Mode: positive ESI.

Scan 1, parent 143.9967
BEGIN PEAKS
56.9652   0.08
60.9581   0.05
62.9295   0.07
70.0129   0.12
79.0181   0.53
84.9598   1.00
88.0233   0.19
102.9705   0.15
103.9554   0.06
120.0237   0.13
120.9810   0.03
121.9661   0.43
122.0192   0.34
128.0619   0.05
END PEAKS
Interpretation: Likely inorganic or metal-containing ion. This scan alone may not settle the call. RT 290 s.

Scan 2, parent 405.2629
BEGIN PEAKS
67.0548   0.10 (C5H7+)
81.0704   0.13 (C6H9+)
93.0702   0.25 (C7H9+)
95.0860   0.39 (C7H11+)
105.0703   0.11 (C8H9+)
107.0855   0.18 (C8H11+)
121.1018   0.13 (C9H13+)
145.1015   0.25 (C11H13+)
159.1175   0.11 (C12H15+)
173.1326   0.10 (C13H17+)
335.2367   0.14
352.2369   0.11
353.2478   0.28
405.2644   1.00 (C24H37O5+ precursor)
END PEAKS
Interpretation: Ion C24H37O5+, likely [M+H]+ of C24H36O5; structure open. RT 291 s.
Chance of each structure for C24H36O5 [M+H]+: 3alpha,11-Dihydroxy-12-oxo-5beta-chol-9(11)-en-24-oic Acid, CC(CCC(=O)O)C1CCC2C3CCC4CC(O)CCC4(C)C3=C(O)C(=O)C12C, p=0.06 | 6,7-diketolithocholic acid, CC(CCC(=O)O)C1CCC2C3C(=O)C(=O)C4CC(O)CCC4(C)C3CCC12C, p=0.04 | not listed, p=0.90

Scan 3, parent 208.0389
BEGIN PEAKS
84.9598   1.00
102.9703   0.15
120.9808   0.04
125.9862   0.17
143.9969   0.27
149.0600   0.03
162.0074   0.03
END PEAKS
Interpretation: Probably not a sample metabolite as such: calcium adduct ion, CaC7H10N3O2+. RT 292 s.

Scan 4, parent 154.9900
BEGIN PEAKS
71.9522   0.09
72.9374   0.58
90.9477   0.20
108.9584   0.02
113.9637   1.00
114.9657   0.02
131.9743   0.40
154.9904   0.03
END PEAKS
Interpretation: Likely inorganic or metal-containing ion. RT 293 s.

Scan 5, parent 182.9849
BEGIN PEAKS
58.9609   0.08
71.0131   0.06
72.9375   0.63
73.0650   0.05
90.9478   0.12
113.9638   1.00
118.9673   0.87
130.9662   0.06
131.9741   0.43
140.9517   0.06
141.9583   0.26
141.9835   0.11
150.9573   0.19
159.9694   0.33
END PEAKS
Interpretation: Likely inorganic or metal-containing ion. RT 293 s.

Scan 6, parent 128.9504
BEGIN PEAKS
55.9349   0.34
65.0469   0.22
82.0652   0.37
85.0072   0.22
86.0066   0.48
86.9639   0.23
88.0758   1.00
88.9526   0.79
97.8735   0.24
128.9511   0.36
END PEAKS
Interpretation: Probably not a sample metabolite as such: iron adduct ion, FeC2H3NO2+. This scan alone may not settle the call. RT 297 s.

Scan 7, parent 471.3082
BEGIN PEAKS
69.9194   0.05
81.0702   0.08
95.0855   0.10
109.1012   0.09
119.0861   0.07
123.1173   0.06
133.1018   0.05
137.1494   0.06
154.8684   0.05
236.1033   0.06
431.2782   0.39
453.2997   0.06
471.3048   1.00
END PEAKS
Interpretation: Neutral losses: H2O to 453.2997. Formula candidates: C29H43O5+ 0.77; C27H44NaO5+ 0.17. Assuming C29H43O5+: fragment formulas: 453.2997 C29H41O4+, 431.2782 C26H39O5+, 133.1018 C10H13+, 123.1173 C9H15+, 119.0861 C9H11+, 109.1012 C8H13+, 95.0855 C7H11+, 81.0702 C6H9+. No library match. RT 298 s.

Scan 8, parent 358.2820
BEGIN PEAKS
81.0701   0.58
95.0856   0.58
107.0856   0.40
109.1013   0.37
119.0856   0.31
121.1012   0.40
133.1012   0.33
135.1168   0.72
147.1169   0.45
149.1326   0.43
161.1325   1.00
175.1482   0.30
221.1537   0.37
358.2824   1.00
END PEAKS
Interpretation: Small ions: 161.1325 C12H17+, 149.1326 C11H17+, 147.1169 C11H15+, 135.1168 C10H15+, 133.1012 C10H13+, 121.1012 C9H13+, 119.0856 C9H11+, 109.1013 C8H13+, 107.0856 C8H11+, 95.0856 C7H11+, 81.0701 C6H9+. No formula scored well. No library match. RT 298 s.

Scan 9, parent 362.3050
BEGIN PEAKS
58.0656   0.19 (C3H8N+)
91.0543   0.54 (C7H7+)
122.0312   0.03
218.2068   0.03
243.7885   0.03
270.2428   0.24 (C16H32NO2+ loss of C7H8)
362.3058   1.00 (C23H40NO2+ precursor)
END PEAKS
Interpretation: [M]+ of C23H40NO2; probably C[N+](C)(CCCCCCCCCCCCCC(=O)O)Cc1ccccc1 or a near isomer. Likely class: Benzene and substituted derivatives. RT 300 s.
Chance of each structure for C23H40NO2 [M]+: C[N+](C)(CCCCCCCCCCCCCC(=O)O)Cc1ccccc1, p=0.76 | not listed, p=0.24

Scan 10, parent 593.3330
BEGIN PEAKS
124.0755   0.03
136.1121   0.46 (C9H14N+)
140.0691   0.03
168.0654   0.09 (C8H10NO3+)
180.1020   1.00 (C10H14NO2+)
181.1051   0.02
259.1802   0.28 (C16H23N2O+)
260.1843   0.03
299.1753   0.32 (C18H23N2O2+)
300.1810   0.08
347.1602   0.38 (C18H23N2O5+)
348.1653   0.06
424.2612   0.03
505.0012   0.02
END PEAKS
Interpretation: [M+H]+ of C33H44N4O6; best candidate, uncertain: Urobilinogen, CCC1=C(C)C(Cc2[nH]c(Cc3[nH]c(CC4NC(=O)C(C)=C4CC)c(C)c3CCC(=O)O)c(CCC(=O)O)c2C)NC1=O. Likely class: Tetrapyrroles and derivatives. RT 301 s.
Chance of each structure for C33H44N4O6 [M+H]+: Urobilinogen, CCC1=C(C)C(Cc2[nH]c(Cc3[nH]c(CC4NC(=O)C(C)=C4CC)c(C)c3CCC(=O)O)c(CCC(=O)O)c2C)NC1=O, p=0.61 | CCC1=C(C)C(Cc2[nH]c(Cc3[nH]c(CC4NC(=O)C(CC)=C4C)c(C)c3CCC(=O)O)c(CCC(=O)O)c2C)NC1=O, p=0.08 | not listed, p=0.31

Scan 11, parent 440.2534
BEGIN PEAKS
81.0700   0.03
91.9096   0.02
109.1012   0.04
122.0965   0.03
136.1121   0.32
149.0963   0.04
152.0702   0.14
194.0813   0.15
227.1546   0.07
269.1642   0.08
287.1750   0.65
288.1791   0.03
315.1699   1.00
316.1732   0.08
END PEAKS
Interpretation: Formula candidates: C25H34N3O4+ 0.52. Top candidate: [M+H]+ of C25H33N3O4. Assuming C25H34N3O4+: fragments: 315.1699 C18H23N2O3+, 287.1750 C17H23N2O2+, 269.1642 C17H21N2O+, 227.1546 C15H19N2+, 194.0813 C10H12NO3+, 152.0702 C8H10NO2+, 136.1121 C9H14N+, 109.1012 C8H13+. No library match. RT 304 s.

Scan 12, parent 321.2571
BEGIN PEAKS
81.0701   0.06 (C6H9+)
95.0855   0.06 (C7H11+)
105.0699   0.07 (C8H9+)
107.0854   0.04 (C8H11+)
145.1012   0.06 (C11H13+)
149.1324   0.05 (C11H17+)
159.1169   0.11 (C12H15+)
173.1326   0.07 (C13H17+)
199.1479   0.04 (C15H19+)
211.1481   0.11 (C16H19+)
225.1639   0.06 (C17H21+ loss of C7H12)
265.1953   0.08 (C20H25+ loss of C4H8)
279.2106   0.05 (C21H27+ loss of C3H6)
321.2576   1.00 (C24H33+ precursor)
END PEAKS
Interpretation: Ion formula probably C24H33+. This scan alone may not settle the call. RT 306 s.
Chance of each structure for C24H36O2 [M+H-2H2O]+: CC12CCC(O)CC1=CC(O)C1C2CCC2(C)C(C3=CCCC3)CCC12, p=0.26 | CC#CC(C)(O)C1CCC2C3CC=C4CC(O)CCC4(C)C3CCC21C, p=0.05 | CC12CCC(C3=CCCC3)CC1=CC(O)C1C2CCC2(C)C(O)CCC12, p=0.05 | C=CCC1(O)CC2C3CC=C4CC(O)CCC4(C)C3CCC2(C)C1=CC, p=0.03 | not listed, p=0.61

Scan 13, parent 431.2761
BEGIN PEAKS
81.0699   0.04 (C6H9+)
95.0856   0.04 (C7H11+)
107.0861   0.04 (C8H11+)
109.1012   0.04 (C8H13+)
119.0854   0.03 (C9H11+)
121.1011   0.04 (C9H13+)
133.1010   0.04 (C10H13+)
135.1170   0.03 (C10H15+)
145.1010   0.03 (C11H13+)
395.2979   0.10
413.2308   0.03
413.3066   0.10
414.3066   0.04
431.2796   1.00 (C24H40NaO5+ precursor)
END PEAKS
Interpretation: Ion C24H40NaO5+, likely [M+Na]+ of C24H40O5; structure open. RT 309 s.
Chance of each structure for C24H40O5 [M+Na]+: Muricholic acid, CC(CCC(=O)O)C1CCC2C3C(O)C(O)C4CC(O)CCC4(C)C3CCC12C, p=0.10 | not listed, p=0.90

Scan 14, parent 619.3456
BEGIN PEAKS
148.0733   0.26 (C7H11NNaO+)
149.0772   0.01
184.0734   0.03
202.0838   0.93 (C10H13NNaO2+)
203.0872   0.06
283.1779   0.01
315.1675   1.00
316.1710   0.10
327.1679   0.20
328.1706   0.02
619.3470   0.03 (C33H48N4NaO6+ precursor)
END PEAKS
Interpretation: Likely Stercobilinogen, CCC1C(=O)NC(Cc2[nH]c(Cc3[nH]c(CC4NC(=O)C(C)C4CC)c(C)c3CCC(=O)O)c(CCC(=O)O)c2C)C1C (C33H48N4O6, [M+Na]+). RT 310 s.
Chance of each structure for C33H48N4O6 [M+Na]+: Stercobilinogen, CCC1C(=O)NC(Cc2[nH]c(Cc3[nH]c(CC4NC(=O)C(C)C4CC)c(C)c3CCC(=O)O)c(CCC(=O)O)c2C)C1C, p=0.77 | not listed, p=0.23

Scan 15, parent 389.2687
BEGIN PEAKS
81.0702   0.09 (C6H9+)
95.0855   0.17 (C7H11+)
97.0649   0.20 (C6H9O+)
109.0650   0.16 (C7H9O+)
121.1014   0.08 (C9H13+)
133.1011   0.17 (C10H13+)
147.1166   0.08 (C11H15+)
159.1169   0.08 (C12H15+)
175.1118   0.20 (C12H15O+)
181.1229   0.08 (C11H17O2+)
335.2365   0.21 (C24H31O+ loss of 3 H2O)
353.2493   0.36
371.2575   0.39 (C24H35O3+ loss of H2O)
389.2692   1.00 (C24H37O4+ precursor)
END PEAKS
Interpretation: [M+H]+ of C24H36O4; probably 7alpha-hydroxy-3-oxochol-4-en-24-oate, CC(CCC(=O)O)C1CCC2C3C(O)CC4=CC(=O)CCC4(C)C3CCC12C or a near isomer. Likely class: Steroids and steroid derivatives. RT 310 s.
Chance of each structure for C24H36O4 [M+H]+: 7alpha-hydroxy-3-oxochol-4-en-24-oate, CC(CCC(=O)O)C1CCC2C3C(O)CC4=CC(=O)CCC4(C)C3CCC12C, p=0.43 | 6beta-Hydroxy-3-oxochol-4-en-24-oic Acid, CC(CCC(=O)O)C1CCC2C3CC(O)C4=CC(=O)CCC4(C)C3CCC12C, p=0.05 | CC(CCC(=O)O)C1CCC2C3CCC4=CC(=O)CCC4(C)C3(O)CCC12C, p=0.04 | not listed, p=0.48

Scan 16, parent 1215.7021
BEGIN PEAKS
148.0736   0.22 (C7H11NNaO+)
202.0839   0.90
203.0875   0.02
315.1676   1.00
315.2046   0.03
316.1728   0.09
327.1682   0.18
432.3163   0.02
456.3809   0.02
512.8298   0.02
524.8990   0.01
619.3488   0.12
678.5503   0.02
1157.2096   0.02
END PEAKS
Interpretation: Ion formula probably C66H96N8NaO12+. Likely class: Tetrapyrroles and derivatives. RT 311 s.
Chance of each structure for C33H48N4O6 [2M+Na]+: Stercobilinogen, CCC1C(=O)NC(Cc2[nH]c(Cc3[nH]c(CC4NC(=O)C(C)C4CC)c(C)c3CCC(=O)O)c(CCC(=O)O)c2C)C1C, p=0.30 | not listed, p=0.70

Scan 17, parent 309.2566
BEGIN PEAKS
95.0855   0.07 (C7H11+)
107.0855   0.10 (C8H11+)
109.1011   0.06 (C8H13+)
121.1008   0.06 (C9H13+)
145.1012   0.20 (C11H13+)
147.1171   0.10 (C11H15+)
149.1330   0.11 (C11H17+)
161.1324   0.10 (C12H17+)
199.1488   0.13 (C15H19+)
201.1635   0.09 (C15H21+)
213.1639   0.10 (C16H21+ loss of C7H12)
215.1799   0.08 (C16H23+ loss of C7H10)
227.1790   0.06 (C17H23+ loss of C6H10)
309.2572   1.00 (C23H33+ precursor)
END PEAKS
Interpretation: Ion formula probably C23H33+. This scan alone may not settle the call. RT 312 s.

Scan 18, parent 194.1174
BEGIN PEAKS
58.0656   0.17 (C3H8N+)
71.9522   0.21
81.0700   0.03 (C6H9+)
93.0699   0.03 (C7H9+)
107.0494   0.03 (C7H7O+ loss of C4H9NO)
107.0854   0.02
111.9686   0.07
112.9784   0.08
130.9893   0.10
133.1013   0.03 (C10H13+ loss of CH3NO2)
135.0441   0.61 (C8H7O2+ loss of C3H9N)
135.1167   0.07 (C10H15+ loss of CHNO2)
136.0475   0.03
194.1177   1.00 (C11H16NO2+ precursor)
END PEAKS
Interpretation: Ion C11H16NO2+, likely [M]+ of C11H16NO2; structure open. RT 313 s.
Chance of each structure for C11H16NO2 [M]+: (4-carboxyphenyl)methyl-trimethylazanium, C[N+](C)(C)Cc1ccc(C(=O)O)cc1, p=0.48 | (3-carboxyphenyl)methyl-trimethylazanium, C[N+](C)(C)Cc1cccc(C(=O)O)c1, p=0.03 | not listed, p=0.49

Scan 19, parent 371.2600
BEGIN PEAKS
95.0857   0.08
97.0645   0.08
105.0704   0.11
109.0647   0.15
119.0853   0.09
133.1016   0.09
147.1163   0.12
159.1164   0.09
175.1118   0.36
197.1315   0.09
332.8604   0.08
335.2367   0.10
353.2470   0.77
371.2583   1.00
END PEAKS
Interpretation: Small ions: 159.1164 C12H15+, 147.1163 C11H15+, 133.1016 C10H13+, 119.0853 C9H11+, 109.0647 C7H9O+, 105.0704 C8H9+, 95.0857 C7H11+. No formula scored well. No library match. RT 313 s.

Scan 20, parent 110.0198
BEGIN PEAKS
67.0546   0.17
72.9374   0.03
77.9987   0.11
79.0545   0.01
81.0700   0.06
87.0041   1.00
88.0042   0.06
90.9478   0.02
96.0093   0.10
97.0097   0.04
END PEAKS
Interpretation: No formula scored well. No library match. RT 313 s.

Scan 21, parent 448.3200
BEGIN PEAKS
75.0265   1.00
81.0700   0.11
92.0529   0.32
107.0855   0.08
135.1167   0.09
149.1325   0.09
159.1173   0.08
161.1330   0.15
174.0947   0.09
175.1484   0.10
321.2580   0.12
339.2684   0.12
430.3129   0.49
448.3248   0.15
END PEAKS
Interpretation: Small ions: 161.1330 C12H17+, 159.1173 C12H15+, 149.1325 C11H17+, 135.1167 C10H15+, 107.0855 C8H11+, 81.0700 C6H9+. No formula scored well. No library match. RT 316 s.

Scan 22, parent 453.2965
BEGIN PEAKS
58.0505   0.04
69.0707   0.04 (C5H9+)
74.8844   0.04
76.0024   0.04
91.9126   0.07
109.1012   0.08 (C8H13+)
130.8839   0.05
145.1011   0.06 (C11H13+)
272.8287   0.05
299.9887   0.06
334.7076   0.05
413.2664   0.42 (C24H38NaO4+ loss of C3H4)
425.3930   0.05
453.2983   1.00 (C27H42NaO4+ precursor)
END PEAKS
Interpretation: Ion C27H42NaO4+, likely [M+Na]+ of C27H42O4; structure open. Another ion of the same compound would help confirm this. RT 317 s.

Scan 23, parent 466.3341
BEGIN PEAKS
75.0266   1.00 (C3H7S+)
81.0702   0.05 (C6H9+)
92.0529   0.27 (C3H10NS+)
109.1017   0.03
159.1174   0.06 (C12H15+)
161.1335   0.05 (C12H17+)
174.0957   0.05 (C8H16NOS+)
175.1496   0.03
215.1799   0.03
321.2594   0.05
339.2700   0.06
418.3319   0.05 (C26H44NO3+ loss of CH4S)
430.3136   0.16 (C27H44NOS+ loss of 2 H2O)
448.3242   0.05 (C27H46NO2S+ loss of H2O)
END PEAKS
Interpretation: [M+H]+ of C27H47NO3S; a weak lead is CSCCNC(=O)CCC(C)C1CCC2C3CCC4CC(O)CCC4(C)C3CC(O)C12C or something close to it. RT 317 s.
Chance of each structure for C27H47NO3S [M+H]+: CSCCNC(=O)CCC(C)C1CCC2C3CCC4CC(O)CCC4(C)C3CC(O)C12C, p=0.25 | CSCCNC(=O)CCC(C)C1CCC2C3C(O)CC4CC(O)CCC4(C)C3CCC12C, p=0.19 | not listed, p=0.56

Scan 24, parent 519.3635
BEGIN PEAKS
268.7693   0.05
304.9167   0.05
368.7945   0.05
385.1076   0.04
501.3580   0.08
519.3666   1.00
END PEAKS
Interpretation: Ion formula probably C29H52NaO6+. This scan alone may not settle the call. RT 317 s.

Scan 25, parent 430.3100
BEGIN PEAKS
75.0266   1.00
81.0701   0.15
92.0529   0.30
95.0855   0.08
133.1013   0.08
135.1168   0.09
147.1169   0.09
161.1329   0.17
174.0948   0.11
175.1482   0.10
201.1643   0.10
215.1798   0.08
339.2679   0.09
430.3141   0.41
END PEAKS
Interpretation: Small ions: 161.1329 C12H17+, 147.1169 C11H15+, 135.1168 C10H15+, 133.1013 C10H13+, 95.0855 C7H11+, 81.0701 C6H9+. Formula candidates: C25H45NNaOS+ 0.10. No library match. RT 318 s.

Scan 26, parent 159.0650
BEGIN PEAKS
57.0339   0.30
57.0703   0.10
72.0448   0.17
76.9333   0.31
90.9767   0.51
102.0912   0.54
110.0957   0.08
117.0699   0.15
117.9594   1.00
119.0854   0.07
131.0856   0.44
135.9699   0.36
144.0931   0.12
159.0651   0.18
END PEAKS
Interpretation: Likely inorganic or metal-containing ion. This scan alone may not settle the call. RT 319 s.

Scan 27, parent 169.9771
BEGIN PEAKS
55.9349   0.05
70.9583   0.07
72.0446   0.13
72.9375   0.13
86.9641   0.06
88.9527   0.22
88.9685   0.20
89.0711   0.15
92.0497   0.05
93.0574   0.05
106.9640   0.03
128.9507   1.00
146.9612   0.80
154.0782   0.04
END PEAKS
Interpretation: Likely inorganic or metal-containing ion. RT 324 s.

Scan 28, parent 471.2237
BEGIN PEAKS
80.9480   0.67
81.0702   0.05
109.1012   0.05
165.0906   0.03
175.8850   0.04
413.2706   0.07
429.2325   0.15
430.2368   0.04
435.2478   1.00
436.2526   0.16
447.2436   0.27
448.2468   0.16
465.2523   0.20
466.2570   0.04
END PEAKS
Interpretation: Neutral losses: HCl to 435.2478. Small ions: 81.0702 C6H9+. No formula scored well. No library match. RT 325 s.

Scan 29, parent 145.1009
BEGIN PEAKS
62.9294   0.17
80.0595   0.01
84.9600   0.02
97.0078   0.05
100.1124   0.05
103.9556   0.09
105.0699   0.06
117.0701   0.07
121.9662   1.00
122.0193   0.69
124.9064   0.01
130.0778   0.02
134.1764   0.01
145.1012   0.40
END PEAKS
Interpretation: Composition C11H13+; not identified further. This scan alone may not settle the call. Some main peaks are unassigned, so the spectrum may be mixed. RT 327 s.

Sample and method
Species: Rattus norvegicus
MS platform: Q Exactive
Preparation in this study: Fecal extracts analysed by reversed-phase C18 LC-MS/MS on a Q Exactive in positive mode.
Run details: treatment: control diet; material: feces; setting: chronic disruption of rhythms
Project: ONR Primary - Rat - fecal
Repository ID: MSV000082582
